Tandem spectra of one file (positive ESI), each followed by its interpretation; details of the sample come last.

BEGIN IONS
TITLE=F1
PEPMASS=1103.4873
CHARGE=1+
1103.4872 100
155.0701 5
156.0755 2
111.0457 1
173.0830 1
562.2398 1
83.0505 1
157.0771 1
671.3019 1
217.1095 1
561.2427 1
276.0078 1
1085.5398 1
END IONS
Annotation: Ion formula probably C52H79O25+. A better scan would help confirm this. Elutes at 5.9 min.

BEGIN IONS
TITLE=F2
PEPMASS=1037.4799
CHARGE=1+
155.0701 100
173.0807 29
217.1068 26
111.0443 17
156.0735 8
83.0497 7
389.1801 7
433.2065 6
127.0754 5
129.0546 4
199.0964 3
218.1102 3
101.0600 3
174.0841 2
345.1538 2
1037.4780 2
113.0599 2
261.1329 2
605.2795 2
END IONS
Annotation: Ion formula probably C48H77O24+. Elutes at 5.9 min.
Peak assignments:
- 83.0497: C5H7O+
- 111.0443: C6H7O2+
- 127.0754: C7H11O2+
- 129.0546: C6H9O3+
- 173.0807: C8H13O4+
- 217.1068: C10H17O5+
- 389.1801: C18H29O9+
- 433.2065: C20H33O10+
- 1037.4780: C48H77O24+ precursor

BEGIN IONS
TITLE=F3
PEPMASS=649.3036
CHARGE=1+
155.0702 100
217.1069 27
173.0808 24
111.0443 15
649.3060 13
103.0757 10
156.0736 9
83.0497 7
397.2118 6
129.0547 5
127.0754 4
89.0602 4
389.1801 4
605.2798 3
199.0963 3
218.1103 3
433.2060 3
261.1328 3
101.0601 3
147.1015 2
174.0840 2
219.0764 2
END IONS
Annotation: Ion formula probably C30H49O15+. Elutes at 5.9 min.
Peak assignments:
- 83.0497: C5H7O+
- 89.0602: C4H9O2+
- 103.0757: C5H11O2+
- 111.0443: C6H7O2+
- 127.0754: C7H11O2+
- 129.0547: C6H9O3+
- 173.0808: C8H13O4+
- 217.1069: C10H17O5+
- 649.3060: C30H49O15+ precursor
Ranked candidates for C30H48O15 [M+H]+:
- O=C1CCCCC(=O)OCCOCCOC(=O)CCCCC(=O)OCCOCCOC(=O)CCCCC(=O)OCCOCCO1 (in silico) 22%
- none of these 78%

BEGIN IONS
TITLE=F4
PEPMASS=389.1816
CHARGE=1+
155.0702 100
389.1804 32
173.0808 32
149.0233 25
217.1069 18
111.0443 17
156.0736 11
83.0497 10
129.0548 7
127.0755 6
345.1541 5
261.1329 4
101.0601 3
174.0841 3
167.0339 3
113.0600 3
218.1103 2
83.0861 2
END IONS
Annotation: [M+H]+ of C18H28O9; best candidate, uncertain: 1,4,7,14,17-pentaoxacyclotricosane-8,13,18,23-tetrone, O=C1CCCCC(=O)OCCOC(=O)CCCCC(=O)OCCOCCO1. Elutes at 5.9 min.
Peak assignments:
- 83.0497: C5H7O+
- 111.0443: C6H7O2+
- 127.0755: C7H11O2+
- 129.0548: C6H9O3+
- 149.0233: C8H5O3+
- 173.0808: C8H13O4+
- 217.1069: C10H17O5+
- 261.1329: C12H21O6+
- 345.1541: C16H25O8+ (C2H4O lost)
- 389.1804: C18H29O9+ precursor
Ranked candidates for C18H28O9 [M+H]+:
- 1,4,7,14,17-pentaoxacyclotricosane-8,13,18,23-tetrone, O=C1CCCCC(=O)OCCOC(=O)CCCCC(=O)OCCOCCO1 65%
- none of these 35%

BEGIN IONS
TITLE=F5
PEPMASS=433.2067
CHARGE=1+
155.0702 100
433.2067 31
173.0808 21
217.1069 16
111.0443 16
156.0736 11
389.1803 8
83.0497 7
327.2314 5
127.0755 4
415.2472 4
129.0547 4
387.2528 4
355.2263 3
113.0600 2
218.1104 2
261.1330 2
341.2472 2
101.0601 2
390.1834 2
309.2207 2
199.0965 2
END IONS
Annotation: [M+H]+ of C20H32O10; best candidate, uncertain: 1,4,7,14,17,20-hexaoxacyclohexacosane-8,13,21,26-tetrone, O=C1CCCCC(=O)OCCOCCOC(=O)CCCCC(=O)OCCOCCO1. Class: Carboxylic acids and derivatives. Elutes at 5.9 min.
Peak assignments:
- 83.0497: C5H7O+
- 111.0443: C6H7O2+
- 127.0755: C7H11O2+
- 173.0808: C8H13O4+
- 217.1069: C10H17O5+
- 389.1803: C18H29O9+ (C2H4O lost)
- 433.2067: C20H33O10+ precursor
Ranked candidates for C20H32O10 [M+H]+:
- 1,4,7,14,17,20-hexaoxacyclohexacosane-8,13,21,26-tetrone, O=C1CCCCC(=O)OCCOCCOC(=O)CCCCC(=O)OCCOCCO1 66%
- none of these 34%

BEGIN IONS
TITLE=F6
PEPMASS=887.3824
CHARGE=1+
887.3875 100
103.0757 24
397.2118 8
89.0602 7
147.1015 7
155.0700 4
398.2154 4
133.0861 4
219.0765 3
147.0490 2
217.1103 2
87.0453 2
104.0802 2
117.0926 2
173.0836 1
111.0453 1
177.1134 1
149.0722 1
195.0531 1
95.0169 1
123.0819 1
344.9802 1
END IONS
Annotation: Likely formula C40H64O20 ([M+Na]+, ion C40H64NaO20+). Another ion of the same compound would help confirm this. Elutes at 5.9 min.
Peak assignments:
- 87.0453: C4H7O2+
- 89.0602: C4H9O2+
- 103.0757: C5H11O2+
- 111.0453: C6H7O2+
- 133.0861: C6H13O3+
- 147.1015: C7H15O3+
- 177.1134: C8H17O4+
- 887.3875: C40H64NaO20+ precursor

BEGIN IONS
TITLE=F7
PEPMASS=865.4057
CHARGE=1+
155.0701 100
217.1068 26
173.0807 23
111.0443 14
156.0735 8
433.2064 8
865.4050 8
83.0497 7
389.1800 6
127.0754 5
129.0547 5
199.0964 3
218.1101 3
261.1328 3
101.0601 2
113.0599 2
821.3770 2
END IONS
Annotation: Ion formula probably C40H65O20+. Elutes at 5.9 min.
Peak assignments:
- 83.0497: C5H7O+
- 111.0443: C6H7O2+
- 127.0754: C7H11O2+
- 129.0547: C6H9O3+
- 173.0807: C8H13O4+
- 217.1068: C10H17O5+
- 389.1800: C18H29O9+
- 433.2064: C20H33O10+
- 865.4050: C40H65O20+ precursor

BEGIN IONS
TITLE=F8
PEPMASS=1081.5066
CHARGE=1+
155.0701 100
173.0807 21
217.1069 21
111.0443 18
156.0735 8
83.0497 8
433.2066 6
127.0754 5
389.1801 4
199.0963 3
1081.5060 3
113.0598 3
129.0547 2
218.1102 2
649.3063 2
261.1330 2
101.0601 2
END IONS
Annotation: Ion formula probably C50H81O25+. Elutes at 6.0 min.
Peak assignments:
- 83.0497: C5H7O+
- 111.0443: C6H7O2+
- 127.0754: C7H11O2+
- 173.0807: C8H13O4+
- 217.1069: C10H17O5+
- 389.1801: C18H29O9+
- 433.2066: C20H33O10+
- 1081.5060: C50H81O25+ precursor

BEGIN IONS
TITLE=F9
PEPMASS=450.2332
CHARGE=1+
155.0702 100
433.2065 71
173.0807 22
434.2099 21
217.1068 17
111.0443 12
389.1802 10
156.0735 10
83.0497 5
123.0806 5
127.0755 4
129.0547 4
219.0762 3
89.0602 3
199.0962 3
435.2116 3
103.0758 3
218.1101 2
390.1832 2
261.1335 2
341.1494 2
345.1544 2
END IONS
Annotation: Likely 1,4,7,14,17,20-hexaoxacyclohexacosane-8,13,21,26-tetrone, O=C1CCCCC(=O)OCCOCCOC(=O)CCCCC(=O)OCCOCCO1 (C20H32O10, [M+NH4]+). Class: Carboxylic acids and derivatives. Elutes at 6.0 min.
Peak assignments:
- 83.0497: C5H7O+
- 111.0443: C6H7O2+
- 123.0806: C8H11O+
- 173.0807: C8H13O4+
- 217.1068: C10H17O5+
- 389.1802: C18H29O9+ (C2H7NO lost)
- 433.2065: C20H33O10+ (NH3 lost)
Ranked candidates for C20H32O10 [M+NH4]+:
- 1,4,7,14,17,20-hexaoxacyclohexacosane-8,13,21,26-tetrone, O=C1CCCCC(=O)OCCOCCOC(=O)CCCCC(=O)OCCOCCO1 74%
- none of these 26%

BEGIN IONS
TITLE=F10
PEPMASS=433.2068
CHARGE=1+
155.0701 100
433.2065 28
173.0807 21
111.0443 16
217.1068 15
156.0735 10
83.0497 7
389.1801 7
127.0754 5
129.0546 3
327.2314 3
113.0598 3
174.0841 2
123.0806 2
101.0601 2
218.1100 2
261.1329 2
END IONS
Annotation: [M+H]+ of C20H32O10; best candidate, uncertain: 1,4,7,14,17,20-hexaoxacyclohexacosane-8,13,21,26-tetrone, O=C1CCCCC(=O)OCCOCCOC(=O)CCCCC(=O)OCCOCCO1. Class: Carboxylic acids and derivatives. Elutes at 6.0 min.
Peak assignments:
- 83.0497: C5H7O+
- 111.0443: C6H7O2+
- 127.0754: C7H11O2+
- 173.0807: C8H13O4+
- 217.1068: C10H17O5+
- 389.1801: C18H29O9+ (C2H4O lost)
- 433.2065: C20H33O10+ precursor
Ranked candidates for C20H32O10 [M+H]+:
- 1,4,7,14,17,20-hexaoxacyclohexacosane-8,13,21,26-tetrone, O=C1CCCCC(=O)OCCOCCOC(=O)CCCCC(=O)OCCOCCO1 67%
- none of these 33%

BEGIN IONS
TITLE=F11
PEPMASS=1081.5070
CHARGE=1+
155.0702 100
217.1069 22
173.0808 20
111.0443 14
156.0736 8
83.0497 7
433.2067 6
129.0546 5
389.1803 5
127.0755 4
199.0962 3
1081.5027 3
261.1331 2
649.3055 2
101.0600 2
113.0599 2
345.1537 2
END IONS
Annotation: Ion formula probably C50H81O25+. Elutes at 6.1 min.
Peak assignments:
- 83.0497: C5H7O+
- 111.0443: C6H7O2+
- 127.0755: C7H11O2+
- 129.0546: C6H9O3+
- 173.0808: C8H13O4+
- 217.1069: C10H17O5+
- 389.1803: C18H29O9+
- 433.2067: C20H33O10+
- 1081.5027: C50H81O25+ precursor

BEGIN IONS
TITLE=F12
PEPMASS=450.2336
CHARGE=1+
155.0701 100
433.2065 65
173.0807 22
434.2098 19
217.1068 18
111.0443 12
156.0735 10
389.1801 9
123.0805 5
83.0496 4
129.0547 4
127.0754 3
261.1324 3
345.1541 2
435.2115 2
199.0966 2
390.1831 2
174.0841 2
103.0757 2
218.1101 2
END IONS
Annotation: Likely 1,4,7,14,17,20-hexaoxacyclohexacosane-8,13,21,26-tetrone, O=C1CCCCC(=O)OCCOCCOC(=O)CCCCC(=O)OCCOCCO1 (C20H32O10, [M+NH4]+). Class: Carboxylic acids and derivatives. Elutes at 6.1 min.
Peak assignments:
- 83.0496: C5H7O+
- 111.0443: C6H7O2+
- 123.0805: C8H11O+
- 173.0807: C8H13O4+
- 217.1068: C10H17O5+
- 389.1801: C18H29O9+ (C2H7NO lost)
- 433.2065: C20H33O10+ (NH3 lost)
Ranked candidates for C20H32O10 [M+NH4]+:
- 1,4,7,14,17,20-hexaoxacyclohexacosane-8,13,21,26-tetrone, O=C1CCCCC(=O)OCCOCCOC(=O)CCCCC(=O)OCCOCCO1 74%
- none of these 26%

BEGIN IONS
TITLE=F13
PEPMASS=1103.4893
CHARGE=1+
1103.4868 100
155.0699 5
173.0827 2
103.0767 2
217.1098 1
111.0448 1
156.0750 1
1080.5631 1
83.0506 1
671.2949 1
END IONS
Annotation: Ion formula probably C52H79O25+. A better scan would help confirm this. Elutes at 6.1 min.
Peak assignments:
- 111.0448: C6H7O2+
- 1103.4868: C52H79O25+ precursor
Ranked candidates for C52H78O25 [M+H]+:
- COCC1OC(OC2C(COCc3ccccc3)OC(C)C(OC)C2OC)C(OC)C(OC)C1OC1OC(CO)C(OC2OC(CO)C(OC3OC4COC(c5ccccc5)OC4C(O)C3O)C(O)C2O)C(OC)C1OC 11%
- none of these 89%

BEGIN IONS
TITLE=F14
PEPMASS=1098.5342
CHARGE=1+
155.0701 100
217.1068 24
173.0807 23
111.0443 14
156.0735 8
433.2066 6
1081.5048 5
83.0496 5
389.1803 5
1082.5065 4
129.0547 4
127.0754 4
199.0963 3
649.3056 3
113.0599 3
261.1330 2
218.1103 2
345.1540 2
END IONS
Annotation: Likely formula C50H80O25 ([M+NH4]+, ion C50H84NO25+). Elutes at 6.1 min.
Peak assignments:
- 83.0496: C5H7O+
- 111.0443: C6H7O2+
- 173.0807: C8H13O4+
- 217.1068: C10H17O5+
- 389.1803: C18H29O9+
- 433.2066: C20H33O10+
- 1081.5048: C50H81O25+ (NH3 lost)
- 1082.5065: C49H80NO25+ (CH4 lost)

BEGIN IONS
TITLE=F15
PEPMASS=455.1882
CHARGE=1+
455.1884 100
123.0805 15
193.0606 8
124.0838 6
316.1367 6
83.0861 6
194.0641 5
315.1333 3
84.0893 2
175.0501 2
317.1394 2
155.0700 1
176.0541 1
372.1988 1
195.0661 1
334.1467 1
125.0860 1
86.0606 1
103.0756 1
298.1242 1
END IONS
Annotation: Composition C20H32NaO10+; not identified further. Another ion of the same compound would help confirm this. Elutes at 6.1 min.

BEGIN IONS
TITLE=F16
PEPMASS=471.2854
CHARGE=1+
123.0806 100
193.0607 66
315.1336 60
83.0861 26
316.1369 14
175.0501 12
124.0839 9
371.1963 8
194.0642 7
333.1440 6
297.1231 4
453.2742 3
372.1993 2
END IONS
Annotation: Ion formula probably C27H39N2O5+. Elutes at 6.1 min.
Peak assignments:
- 83.0861: C6H11+
- 123.0806: C8H11O+
- 175.0501: C9H7N2O2+
- 193.0607: C9H9N2O3+
- 315.1336: C17H19N2O4+
- 333.1440: C17H21N2O5+
- 371.1963: C21H27N2O4+

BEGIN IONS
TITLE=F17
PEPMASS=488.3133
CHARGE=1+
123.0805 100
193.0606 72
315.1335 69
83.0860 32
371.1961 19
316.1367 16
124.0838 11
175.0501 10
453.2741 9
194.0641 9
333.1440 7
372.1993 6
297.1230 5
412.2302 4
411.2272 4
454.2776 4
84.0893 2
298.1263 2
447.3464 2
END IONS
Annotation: Likely formula C27H38N2O5 ([M+NH4]+, ion C27H42N3O5+). Elutes at 6.1 min.
Peak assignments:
- 83.0860: C6H11+
- 123.0805: C8H11O+
- 175.0501: C9H7N2O2+
- 193.0606: C9H9N2O3+
- 315.1335: C17H19N2O4+
- 333.1440: C17H21N2O5+
- 371.1961: C21H27N2O4+
- 411.2272: C24H31N2O4+ (C3H11NO lost)
- 453.2741: C27H37N2O4+ (H2O + NH3 lost)

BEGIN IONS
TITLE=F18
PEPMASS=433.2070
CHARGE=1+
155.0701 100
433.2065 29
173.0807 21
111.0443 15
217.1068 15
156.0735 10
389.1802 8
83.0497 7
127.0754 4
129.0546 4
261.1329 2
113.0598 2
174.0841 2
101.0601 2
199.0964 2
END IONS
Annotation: [M+H]+ of C20H32O10; best candidate, uncertain: 1,4,7,14,17,20-hexaoxacyclohexacosane-8,13,21,26-tetrone, O=C1CCCCC(=O)OCCOCCOC(=O)CCCCC(=O)OCCOCCO1. Class: Carboxylic acids and derivatives. Elutes at 6.1 min.
Peak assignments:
- 83.0497: C5H7O+
- 111.0443: C6H7O2+
- 127.0754: C7H11O2+
- 173.0807: C8H13O4+
- 217.1068: C10H17O5+
- 389.1802: C18H29O9+ (C2H4O lost)
- 433.2065: C20H33O10+ precursor
Ranked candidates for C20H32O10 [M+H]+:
- 1,4,7,14,17,20-hexaoxacyclohexacosane-8,13,21,26-tetrone, O=C1CCCCC(=O)OCCOCCOC(=O)CCCCC(=O)OCCOCCO1 67%
- none of these 33%

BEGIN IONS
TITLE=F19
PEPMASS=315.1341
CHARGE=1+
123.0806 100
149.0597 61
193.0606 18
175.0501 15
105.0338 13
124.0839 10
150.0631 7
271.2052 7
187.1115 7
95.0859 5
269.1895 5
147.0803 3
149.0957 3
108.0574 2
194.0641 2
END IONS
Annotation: Likely formula C17H18N2O4 ([M+H]+, ion C17H19N2O4+). Elutes at 6.1 min.
Peak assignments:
- 95.0859: C7H11+
- 105.0338: C7H5O+
- 123.0806: C8H11O+
- 149.0597: C9H9O2+
- 175.0501: C9H7N2O2+
- 187.1115: C13H15O+
- 193.0606: C9H9N2O3+

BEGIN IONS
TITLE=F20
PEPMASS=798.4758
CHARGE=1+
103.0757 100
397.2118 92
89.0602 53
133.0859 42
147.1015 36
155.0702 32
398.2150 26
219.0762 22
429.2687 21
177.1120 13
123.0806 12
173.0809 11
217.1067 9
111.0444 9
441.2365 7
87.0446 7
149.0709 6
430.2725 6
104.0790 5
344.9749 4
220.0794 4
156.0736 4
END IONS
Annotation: By mass alone: 89.0602 C4H9O2+, 87.0446 C4H7O2+. Commonly read as 89.0602 (polyethylene glycol unit), though other structures fit. Formula: undetermined. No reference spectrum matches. Elutes at 6.1 min.

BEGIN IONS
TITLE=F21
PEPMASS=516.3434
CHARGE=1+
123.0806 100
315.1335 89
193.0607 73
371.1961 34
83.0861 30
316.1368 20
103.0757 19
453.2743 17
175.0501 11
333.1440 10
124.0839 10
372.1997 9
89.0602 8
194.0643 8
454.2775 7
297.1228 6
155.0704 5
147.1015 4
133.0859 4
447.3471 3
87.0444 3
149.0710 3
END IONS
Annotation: By mass alone: 89.0602 C4H9O2+, 83.0861 C6H11+. Tentative formulas, best first: C29H46N3O5+ (78% of fragment height). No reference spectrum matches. Elutes at 6.1 min.

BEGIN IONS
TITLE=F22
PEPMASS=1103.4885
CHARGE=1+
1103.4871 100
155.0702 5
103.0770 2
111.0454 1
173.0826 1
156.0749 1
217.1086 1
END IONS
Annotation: Ion formula probably C52H79O25+. A better scan would help confirm this. Elutes at 6.2 min.
Peak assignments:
- 217.1086: C10H17O5+
- 1103.4871: C52H79O25+ precursor
Ranked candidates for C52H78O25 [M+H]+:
- COCC1OC(OC2C(COCc3ccccc3)OC(C)C(OC)C2OC)C(OC)C(OC)C1OC1OC(CO)C(OC2OC(CO)C(OC3OC4COC(c5ccccc5)OC4C(O)C3O)C(O)C2O)C(OC)C1OC 11%
- none of these 89%

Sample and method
Organism: Homo sapiens
Acquired on: Q Exactive
Preparation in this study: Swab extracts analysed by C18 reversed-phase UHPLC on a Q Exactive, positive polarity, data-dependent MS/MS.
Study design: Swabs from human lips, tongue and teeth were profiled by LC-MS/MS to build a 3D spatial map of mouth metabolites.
Method: C18 RP-UHPLC, Q Exactive, positive mode
Material: mouth swab
Dataset: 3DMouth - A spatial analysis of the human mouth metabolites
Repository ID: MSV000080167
